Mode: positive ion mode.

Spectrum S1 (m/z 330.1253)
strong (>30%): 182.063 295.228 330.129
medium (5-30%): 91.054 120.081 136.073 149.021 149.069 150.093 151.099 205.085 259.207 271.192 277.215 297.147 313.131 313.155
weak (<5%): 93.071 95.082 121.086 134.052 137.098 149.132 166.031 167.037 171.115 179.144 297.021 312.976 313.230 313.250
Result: Low-mass fragments fit 137.098 C9H13O+, 93.071 C7H9+, 91.054 C7H7+. Possible markers: 91.054 (benzyl or tropylium). tR 0.6 min.

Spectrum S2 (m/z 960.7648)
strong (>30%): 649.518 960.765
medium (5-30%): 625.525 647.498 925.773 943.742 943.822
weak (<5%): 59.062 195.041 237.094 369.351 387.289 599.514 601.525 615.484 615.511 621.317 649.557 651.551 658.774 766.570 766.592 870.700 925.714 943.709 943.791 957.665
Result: Neutral losses: NH3 to 943.742. Low-mass fragments fit 59.062 C2H7N2+. tR 9.8 min.

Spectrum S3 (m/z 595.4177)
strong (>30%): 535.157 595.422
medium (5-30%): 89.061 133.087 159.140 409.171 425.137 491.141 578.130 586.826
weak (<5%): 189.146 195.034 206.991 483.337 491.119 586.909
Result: Low-mass fragments fit 159.140 C9H19O2+, 89.061 C4H9O2+. Possible markers: 89.061 (polyethylene glycol unit). tR 0.6 min.

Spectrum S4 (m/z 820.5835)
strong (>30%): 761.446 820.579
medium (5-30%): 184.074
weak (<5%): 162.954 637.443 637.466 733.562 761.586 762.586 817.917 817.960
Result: Ion formula probably C47H83NO8P+. tR 6.3 min.

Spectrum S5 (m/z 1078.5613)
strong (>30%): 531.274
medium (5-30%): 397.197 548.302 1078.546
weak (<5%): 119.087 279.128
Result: Ion formula probably C66H80NO12+. Another ion of the same compound would help confirm this. Much of the strong signal is not assigned to this ion. tR 3.2 min.

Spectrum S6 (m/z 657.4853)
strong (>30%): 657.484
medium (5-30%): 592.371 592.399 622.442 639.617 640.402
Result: Ion formula probably C39H70KO5+. Another ion of the same compound would help confirm this. tR 7.8 min.

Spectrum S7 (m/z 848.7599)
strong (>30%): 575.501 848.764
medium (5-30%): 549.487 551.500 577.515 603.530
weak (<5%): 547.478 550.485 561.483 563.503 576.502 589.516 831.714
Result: Ion formula probably C53H100NO6+. The selected precursor is its M+2 isotope peak. tR 13.0 min.

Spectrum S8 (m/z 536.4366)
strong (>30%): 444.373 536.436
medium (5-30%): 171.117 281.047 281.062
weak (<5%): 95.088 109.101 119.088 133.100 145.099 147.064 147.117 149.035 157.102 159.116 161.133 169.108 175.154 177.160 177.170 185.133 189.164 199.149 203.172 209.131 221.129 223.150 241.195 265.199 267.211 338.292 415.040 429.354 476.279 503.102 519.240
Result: Low-mass fragments fit 161.133 C12H17+, 157.102 C12H13+. tR 9.9 min.

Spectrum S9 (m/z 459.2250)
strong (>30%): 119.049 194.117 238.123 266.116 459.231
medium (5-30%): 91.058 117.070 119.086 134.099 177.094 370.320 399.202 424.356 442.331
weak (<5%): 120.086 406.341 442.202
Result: Low-mass fragments fit 119.086 C9H11+, 117.070 C9H9+. Ranked ion formulas (unconfirmed): C20H35N4O6S+ (79% of fragment height). tR 0.8 min.

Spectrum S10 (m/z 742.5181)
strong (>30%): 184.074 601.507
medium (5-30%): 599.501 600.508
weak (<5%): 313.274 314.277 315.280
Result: Neutral losses: C2H8NO4P to 601.507. Ion formula probably C41H75NO8P+. The selected precursor is its M+2 isotope peak. tR 6.5 min.

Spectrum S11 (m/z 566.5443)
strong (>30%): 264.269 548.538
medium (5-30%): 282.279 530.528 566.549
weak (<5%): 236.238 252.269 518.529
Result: Neutral losses: H2O to 548.538. Peaks explained: 282.279 C18H36NO+, 264.269 C18H34N+. A weak lead: Cer 36:1;O2, C36H71NO3, [M+H]+. tR 7.5 min.

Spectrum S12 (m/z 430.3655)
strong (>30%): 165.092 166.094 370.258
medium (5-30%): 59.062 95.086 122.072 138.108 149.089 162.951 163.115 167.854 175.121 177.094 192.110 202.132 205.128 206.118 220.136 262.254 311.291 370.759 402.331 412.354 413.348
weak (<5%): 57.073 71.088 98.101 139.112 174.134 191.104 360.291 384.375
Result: Main product ions: 262.254 C18H32N+, 206.118 C12H16NO2+, 165.092 C10H13O2+, 95.086 C7H11+. Ion formula probably C28H48NO2+. tR 5.5 min.

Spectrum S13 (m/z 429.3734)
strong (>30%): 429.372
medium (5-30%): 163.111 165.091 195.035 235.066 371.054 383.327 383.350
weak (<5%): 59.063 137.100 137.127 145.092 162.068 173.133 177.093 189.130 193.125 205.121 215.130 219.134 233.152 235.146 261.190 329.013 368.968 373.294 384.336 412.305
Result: Ion formula C29H49O2+; adduct and structure open. This scan alone may not settle the call. tR 8.8 min.

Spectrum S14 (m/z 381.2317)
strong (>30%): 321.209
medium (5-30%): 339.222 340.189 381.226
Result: Ranked ion formulas (unconfirmed): C18H37O6S+ (77% of fragment height). tR 2.5 min.

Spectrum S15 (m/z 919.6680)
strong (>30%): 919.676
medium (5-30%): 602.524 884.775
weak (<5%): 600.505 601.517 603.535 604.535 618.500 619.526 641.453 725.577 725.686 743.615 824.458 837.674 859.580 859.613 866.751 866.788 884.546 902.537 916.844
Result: Ion formula probably C59H92NaO6+. Another ion of the same compound would help confirm this. tR 9.5 min.

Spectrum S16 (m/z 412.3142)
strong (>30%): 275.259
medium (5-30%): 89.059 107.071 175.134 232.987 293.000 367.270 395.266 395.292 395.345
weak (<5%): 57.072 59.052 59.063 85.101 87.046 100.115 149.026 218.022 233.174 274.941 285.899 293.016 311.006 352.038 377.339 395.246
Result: Neutral losses: NH3 to 395.292. Low-mass fragments fit 107.071 C4H11O3+, 89.059 C4H9O2+. Ranked ion formulas (unconfirmed): C22H42N3O4+ (50% of fragment height). tR 3.2 min.

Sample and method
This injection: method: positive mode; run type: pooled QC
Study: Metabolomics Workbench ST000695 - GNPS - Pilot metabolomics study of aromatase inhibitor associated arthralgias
